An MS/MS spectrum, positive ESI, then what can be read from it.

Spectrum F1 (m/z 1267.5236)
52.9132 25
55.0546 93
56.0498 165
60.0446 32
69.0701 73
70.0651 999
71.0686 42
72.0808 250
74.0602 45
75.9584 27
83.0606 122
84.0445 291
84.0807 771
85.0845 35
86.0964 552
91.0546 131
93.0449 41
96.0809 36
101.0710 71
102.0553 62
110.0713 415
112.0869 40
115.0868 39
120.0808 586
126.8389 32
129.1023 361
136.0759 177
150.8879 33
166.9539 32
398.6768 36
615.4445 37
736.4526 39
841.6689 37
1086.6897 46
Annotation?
By mass alone: 136.0759 C8H10NO+, 129.1023 C6H13N2O+, 110.0713 C5H8N3+, 86.0964 C5H12N+, 84.0807 C5H10N+, 84.0445 C4H6NO+, 72.0808 C4H10N+, 70.0651 C4H8N+. Often a marker: 136.0759 (tyrosine immonium), 110.0713 (histidine immonium), 86.0964 (leucine or isoleucine immonium); isomers are possible. Observed at 5.9 min.

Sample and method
Organism or sample type: Mus musculus
Acquired on: Q Exactive
Preparation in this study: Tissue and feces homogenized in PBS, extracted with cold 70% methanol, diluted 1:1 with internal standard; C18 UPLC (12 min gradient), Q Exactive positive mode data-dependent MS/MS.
Extract: 70% methanol
Material: blood serum
Data set: BAAT knockout mouse metabolome
Tags: Mouse, bile acid, BAAT
